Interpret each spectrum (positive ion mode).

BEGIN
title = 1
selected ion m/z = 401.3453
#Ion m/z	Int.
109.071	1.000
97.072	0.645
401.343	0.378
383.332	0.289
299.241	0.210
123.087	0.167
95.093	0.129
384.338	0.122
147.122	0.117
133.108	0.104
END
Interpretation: Ion C27H45O2+, likely [M+H]+ of C27H44O2; structure open. Some main peaks are unassigned, so the spectrum may be mixed. RT 492 s.

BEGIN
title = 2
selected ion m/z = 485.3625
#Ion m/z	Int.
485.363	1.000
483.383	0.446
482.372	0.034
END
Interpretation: The ion is C29H50NaO4+. Another ion of the same compound would help confirm this. RT 496 s.

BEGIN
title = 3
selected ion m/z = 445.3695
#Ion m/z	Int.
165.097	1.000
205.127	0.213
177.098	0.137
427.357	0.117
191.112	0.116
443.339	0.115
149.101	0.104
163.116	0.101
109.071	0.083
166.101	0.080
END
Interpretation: Ion formula probably C29H49O3+. A better scan would help confirm this. Some main peaks are unassigned, so the spectrum may be mixed. RT 496 s.

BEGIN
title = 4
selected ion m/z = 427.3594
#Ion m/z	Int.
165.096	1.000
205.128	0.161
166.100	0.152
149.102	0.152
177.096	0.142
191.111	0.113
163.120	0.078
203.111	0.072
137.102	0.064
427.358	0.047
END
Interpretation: The ion is C29H47O2+. A better scan would help confirm this. Some main peaks are unassigned, so the spectrum may be mixed. RT 498 s.

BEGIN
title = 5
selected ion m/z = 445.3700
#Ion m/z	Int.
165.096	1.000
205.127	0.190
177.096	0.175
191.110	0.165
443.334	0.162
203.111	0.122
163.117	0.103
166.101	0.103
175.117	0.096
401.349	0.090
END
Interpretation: The ion is C29H49O3+. Some main peaks are unassigned, so the spectrum may be mixed. RT 498 s.

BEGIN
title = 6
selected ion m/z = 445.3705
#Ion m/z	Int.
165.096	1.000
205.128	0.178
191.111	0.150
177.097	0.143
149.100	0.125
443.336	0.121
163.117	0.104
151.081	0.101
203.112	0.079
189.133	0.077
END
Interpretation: The ion is C29H49O3+. A better scan would help confirm this. Some main peaks are unassigned, so the spectrum may be mixed. RT 503 s.

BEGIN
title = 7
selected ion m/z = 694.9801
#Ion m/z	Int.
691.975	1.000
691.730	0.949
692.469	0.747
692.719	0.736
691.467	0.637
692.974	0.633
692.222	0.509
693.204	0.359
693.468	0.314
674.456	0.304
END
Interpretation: Reads as inorganic or metal-containing ion. A better scan would help confirm this. Confidence 0.53. RT 688 s.

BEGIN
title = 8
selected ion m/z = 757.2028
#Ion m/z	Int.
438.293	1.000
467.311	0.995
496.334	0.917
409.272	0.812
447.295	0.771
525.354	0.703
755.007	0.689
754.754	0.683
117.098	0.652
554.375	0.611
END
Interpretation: Not annotated. RT 698 s.

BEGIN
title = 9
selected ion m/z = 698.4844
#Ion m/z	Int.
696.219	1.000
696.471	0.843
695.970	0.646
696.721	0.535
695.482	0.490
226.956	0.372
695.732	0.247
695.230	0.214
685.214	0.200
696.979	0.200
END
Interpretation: Not annotated. RT 710 s.

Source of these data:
Organism or sample type: Mus musculus
Acquired on: impact
Method: LC-MS C18 positive ESI, maXis Impact
Material: feces
Infection phase: post
Latitude and longitude as deposited: 32.84 N, 117.26 W
Treatment: Trypanosoma cruzi infection (CL+Luc)
Health: Chagas disease (infected)
Extract: 50% methanol
Time: day 21 post-infection
